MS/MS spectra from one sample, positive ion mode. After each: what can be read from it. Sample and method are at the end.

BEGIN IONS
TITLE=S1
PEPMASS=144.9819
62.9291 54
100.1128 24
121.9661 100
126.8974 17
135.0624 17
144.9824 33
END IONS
Reads as inorganic or metal-containing ion. Confidence 0.65. The spectrum may be mixed. tR 6.7 min. Collision energy 50.

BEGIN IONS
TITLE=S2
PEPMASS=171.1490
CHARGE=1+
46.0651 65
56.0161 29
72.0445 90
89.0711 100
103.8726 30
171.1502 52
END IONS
Likely formula C9H18N2O ([M+H]+, ion C9H19N2O+). Likely class: Organic carbonic acids and derivatives. Confidence 0.84. tR 6.7 min. Collision energy 50.
Candidates for C9H18N2O [M+H]+, with the chance of each: 15% 3-Cyclohexyl-1,1-dimethylurea, CN(C)C(=O)NC1CCCCC1; 85% not listed
Peak formulas, by exact mass: m/z 46.0651 C2H8N+; m/z 72.0445 C3H6NO+; m/z 89.0711 C3H9N2O+; m/z 171.1502 C9H19N2O+ precursor

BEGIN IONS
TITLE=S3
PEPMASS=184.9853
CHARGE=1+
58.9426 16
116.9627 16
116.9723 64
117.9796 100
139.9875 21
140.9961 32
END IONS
Reads as inorganic or metal-containing ion. Confidence 0.80. tR 6.7 min. Collision energy 50.

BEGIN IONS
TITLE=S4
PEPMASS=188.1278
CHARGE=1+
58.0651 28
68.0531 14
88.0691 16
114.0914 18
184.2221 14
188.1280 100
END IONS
Likely formula C9H17NO3 ([M+H]+, ion C9H18NO3+). Confidence 0.76. tR 6.7 min. Collision energy 50.
Candidates for C9H17NO3 [M+H]+, with the chance of each: 26% 2,5-diethoxypyrrolidine-1-carbaldehyde, CCOC1CCC(OCC)N1C=O; 3% ethyl 2-(cyclopropylamino)-3-methoxypropanoate, CCOC(=O)C(COC)NC1CC1; 71% not listed
Peak formulas, by exact mass: m/z 58.0651 C3H8N+; m/z 114.0914 C6H12NO+; m/z 188.1280 C9H18NO3+ precursor

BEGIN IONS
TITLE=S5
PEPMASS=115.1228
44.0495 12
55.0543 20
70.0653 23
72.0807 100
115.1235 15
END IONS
Likely formula C6H14N2 ([M+H]+, ion C6H15N2+). Confidence 0.74. tR 6.7 min. Collision energy 50.
Candidates for C6H14N2 [M+H]+, with the chance of each: 5% 2,4,5-trimethylimidazolidine, CC1NC(C)C(C)N1; 4% 2-methyl-1,3-diazepane, CC1NCCCCN1; 4% N'-ethenylbutane-1,4-diamine, C=CNCCCCN; 3% 2-(aziridin-1-yl)-2-methylpropan-1-amine, CC(C)(CN)N1CC1; 84% not listed
Peak formulas, by exact mass: m/z 44.0495 C2H6N+; m/z 55.0543 C4H7+; m/z 70.0653 C4H8N+; m/z 72.0807 C4H10N+; m/z 115.1235 C6H15N2+ precursor

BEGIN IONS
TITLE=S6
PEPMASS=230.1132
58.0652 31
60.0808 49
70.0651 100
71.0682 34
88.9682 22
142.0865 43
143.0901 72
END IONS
Low-mass fragments fit 142.0865 C7H12NO2+, 70.0651 C4H8N+, 60.0808 C3H10N+, 58.0652 C3H8N+. Often a marker: 70.0651 (proline immonium); isomers are possible. The spectrum may be mixed. tR 6.8 min. Collision energy 50.

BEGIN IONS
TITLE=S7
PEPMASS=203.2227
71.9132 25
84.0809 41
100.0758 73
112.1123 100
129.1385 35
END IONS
Likely formula C10H26N4 ([M+H]+, ion C10H27N4+). tR 6.8 min. Collision energy 50.

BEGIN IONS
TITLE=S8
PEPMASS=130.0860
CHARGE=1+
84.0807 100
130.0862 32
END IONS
Likely formula C6H11NO2 ([M+H]+, ion C6H12NO2+). Likely class: Carboxylic acids and derivatives. Confidence 0.83. tR 6.8 min. Collision energy 50.
Candidates for C6H11NO2 [M+H]+, with the chance of each: 34% Pipecolic acid, O=C(O)C1CCCCN1; 66% not listed
Peak formulas, by exact mass: m/z 84.0807 C5H10N+; m/z 130.0862 C6H12NO2+ precursor

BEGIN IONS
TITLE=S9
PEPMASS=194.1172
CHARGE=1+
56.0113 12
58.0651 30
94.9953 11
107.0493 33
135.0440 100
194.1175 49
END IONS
Mass differences fit C3H9N to 135.0440. Low-mass fragments fit 107.0493 C7H7O+, 58.0651 C3H8N+. tR 6.8 min. Collision energy 50.

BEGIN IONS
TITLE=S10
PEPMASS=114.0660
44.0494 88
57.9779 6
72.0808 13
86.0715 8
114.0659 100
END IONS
[M+H]+ of C4H7N3O, probably Creatinine, CN1CC(=O)NC1=N. Likely class: Carboxylic acids and derivatives. Confidence 0.86. tR 6.8 min. Collision energy 50.
Candidates for C4H7N3O [M+H]+, with the chance of each: 86% Creatinine, CN1CC(=O)NC1=N; 14% not listed
Peak formulas, by exact mass: m/z 44.0494 C2H6N+; m/z 86.0715 C3H8N3+; m/z 114.0659 C4H8N3O+ precursor

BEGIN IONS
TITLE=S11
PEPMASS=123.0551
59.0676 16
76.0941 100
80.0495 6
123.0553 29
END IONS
Best ion formula, uncertain: C6H7N2O+. Much of the strong signal is not assigned to this ion. The spectrum may be mixed. tR 6.8 min. Collision energy 50.

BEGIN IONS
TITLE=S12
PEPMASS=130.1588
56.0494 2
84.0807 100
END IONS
Best ion formula, uncertain: C8H20N+. Much of the strong signal is not assigned to this ion. The spectrum may be mixed. tR 6.8 min. Collision energy 50.

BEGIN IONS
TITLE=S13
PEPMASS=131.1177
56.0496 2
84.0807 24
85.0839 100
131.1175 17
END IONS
Likely formula C6H14N2O ([M+H]+, ion C6H15N2O+). Much of the strong signal is not assigned to this ion. The spectrum may be mixed. tR 6.8 min. Collision energy 50.

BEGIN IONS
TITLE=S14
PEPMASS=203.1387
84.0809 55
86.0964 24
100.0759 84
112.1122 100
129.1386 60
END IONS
[M+H]+ of C9H18N2O3; best candidate, uncertain: N-Acetylisoputreanine, CC(=O)NCCCNCCCC(=O)O. Likely class: Carboxylic acids and derivatives. Confidence 0.55. The spectrum may be mixed. tR 6.8 min. Collision energy 50.
Candidates for C9H18N2O3 [M+H]+, with the chance of each: 55% N-Acetylisoputreanine, CC(=O)NCCCNCCCC(=O)O; 45% not listed
Peak formulas, by exact mass: m/z 84.0809 C5H10N+; m/z 86.0964 C5H12N+; m/z 100.0759 C5H10NO+; m/z 112.1122 C7H14N+; m/z 129.1386 C7H17N2+

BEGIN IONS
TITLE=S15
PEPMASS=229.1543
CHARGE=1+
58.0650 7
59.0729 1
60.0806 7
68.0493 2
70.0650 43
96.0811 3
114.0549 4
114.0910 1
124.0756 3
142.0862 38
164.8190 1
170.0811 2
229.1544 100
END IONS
[M]+ of C11H21N2O3; best candidate, uncertain: Tmap, CC(C(=O)N1CCCC1C(=O)[O-])[N+](C)(C)C. Likely class: Carboxylic acids and derivatives. Confidence 0.70. tR 6.8 min. Collision energy 50.
Candidates for C11H20N2O3 [M]+, with the chance of each: 70% Tmap, CC(C(=O)N1CCCC1C(=O)[O-])[N+](C)(C)C; 30% not listed
Peak formulas, by exact mass: m/z 58.0650 C3H8N+; m/z 60.0806 C3H10N+; m/z 68.0493 C4H6N+; m/z 70.0650 C4H8N+; m/z 96.0811 C6H10N+; m/z 114.0549 C5H8NO2+; m/z 124.0756 C7H10NO+; m/z 142.0862 C7H12NO2+; m/z 229.1544 C11H21N2O3+ precursor

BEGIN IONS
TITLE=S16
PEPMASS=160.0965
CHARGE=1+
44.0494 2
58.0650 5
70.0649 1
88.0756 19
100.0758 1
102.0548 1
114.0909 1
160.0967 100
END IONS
[M+H]+ of C7H13NO3, probably Betonicine, C[N+]1(C)CC(O)CC1C(=O)[O-]. Confidence 0.86. tR 6.8 min. Collision energy 50.
Candidates, with the chance of each: 86% Betonicine, C[N+]1(C)CC(O)CC1C(=O)[O-] as [M+H]+; 5% 4-methyl-1,4-oxazepane-6-carboxylic acid, CN1CCOCC(C(=O)O)C1 as [M+H]+; 4% 4-hydroxy-1,1-dimethyl-3-pyrrolidin-1-iumcarboxylic acid, C[N+]1(C)CC(O)C(C(=O)O)C1 as [M]+; 5% not listed
Peak formulas, by exact mass: m/z 44.0494 C2H6N+; m/z 58.0650 C3H8N+ dimethyliminium; m/z 88.0756 C4H10NO+; m/z 102.0548 C4H8NO2+; m/z 160.0967 C7H14NO3+ precursor

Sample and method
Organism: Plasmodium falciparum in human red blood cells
Instrument: Thermo Orbitrap Exploris 240
This injection: strain: PfD7-GFP; treatment: vehicle (DMSO); material: red blood cells; health: infected; time: 12 h; chromatography: HILIC; Atlantis Premier BEH Z-HILIC (100 x 2.1mm, 1.7um)
Dataset: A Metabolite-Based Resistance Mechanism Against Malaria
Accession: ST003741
